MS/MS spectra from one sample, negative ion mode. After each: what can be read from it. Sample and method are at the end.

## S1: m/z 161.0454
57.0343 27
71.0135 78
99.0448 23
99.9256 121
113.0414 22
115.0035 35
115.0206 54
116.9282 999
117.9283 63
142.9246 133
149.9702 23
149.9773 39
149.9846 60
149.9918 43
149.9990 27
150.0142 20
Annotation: Likely inorganic or metal-containing ion. The spectrum may be mixed. RT 3.1 min. Energy setting: 35.

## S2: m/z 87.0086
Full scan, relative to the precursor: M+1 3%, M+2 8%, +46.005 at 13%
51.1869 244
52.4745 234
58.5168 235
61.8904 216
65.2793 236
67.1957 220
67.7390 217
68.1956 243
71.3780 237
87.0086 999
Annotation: Best ion formula, uncertain: C3H3O3-. This ion alone may not settle the call. Some main peaks are unassigned, so the spectrum may be mixed. RT 3.1 min. Energy setting: 35.

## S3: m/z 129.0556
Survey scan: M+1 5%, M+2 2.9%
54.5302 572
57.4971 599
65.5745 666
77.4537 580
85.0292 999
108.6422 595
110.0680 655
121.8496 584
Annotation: Best ion formula, uncertain: C6H9O3-. Some main peaks are unassigned, so the spectrum may be mixed. RT 3.2 min. Energy setting: 35.

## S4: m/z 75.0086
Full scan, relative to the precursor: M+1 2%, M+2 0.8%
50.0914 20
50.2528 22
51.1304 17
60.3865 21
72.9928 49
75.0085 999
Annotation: The ion is C2H3O3-. A better scan would help confirm this. RT 3.2 min. Energy setting: 35.

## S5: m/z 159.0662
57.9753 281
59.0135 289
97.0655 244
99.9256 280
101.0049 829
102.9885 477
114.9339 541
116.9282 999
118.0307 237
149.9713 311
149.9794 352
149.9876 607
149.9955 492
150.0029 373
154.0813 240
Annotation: Best ion formula, uncertain: C7H11O4-. A better scan would help confirm this. Some main peaks are unassigned, so the spectrum may be mixed. The spectrum may be mixed. RT 3.1 min. Energy setting: 35.

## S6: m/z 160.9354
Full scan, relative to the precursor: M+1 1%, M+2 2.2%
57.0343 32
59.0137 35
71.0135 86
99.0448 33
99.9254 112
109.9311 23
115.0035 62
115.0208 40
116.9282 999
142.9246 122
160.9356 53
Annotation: Probably not a sample metabolite as such: iron adduct ion, FeCH3N3OS-. RT 3.2 min. Energy setting: 35.

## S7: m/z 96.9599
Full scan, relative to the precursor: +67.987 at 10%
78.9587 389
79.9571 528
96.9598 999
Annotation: The ion is HO4S-. Possibly formed in the source. RT 3.2 min. Energy setting: 35.

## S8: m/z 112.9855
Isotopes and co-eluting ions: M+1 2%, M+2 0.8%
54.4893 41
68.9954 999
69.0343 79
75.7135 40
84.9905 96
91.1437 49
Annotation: [M-H]- of C2HF3O2, probably Trifluoroacetic acid, O=C(O)C(F)(F)F. RT 3.1 min. Energy setting: 35.
Structure candidates for C2HF3O2 [M-H]-, most likely first: Trifluoroacetic acid, O=C(O)C(F)(F)F 0.81 | none of these 0.19
Peaks: 68.9954: CF3- loss of CO2 | 84.9905: CF3O- loss of CO

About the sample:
Species: Homo sapiens
Mass spectrometer: Thermo Fusion Tribrid Orbitrap
Clinical group: non-IBD control
Treatment: none (non-IBD control)
Material: colon biopsy
Run details: sample source: Biopsy; chromatography: Reversed phase; ACQUITY UPLC CSH C18 (100 x 1 mm, 1.7 um); factor: Control
Data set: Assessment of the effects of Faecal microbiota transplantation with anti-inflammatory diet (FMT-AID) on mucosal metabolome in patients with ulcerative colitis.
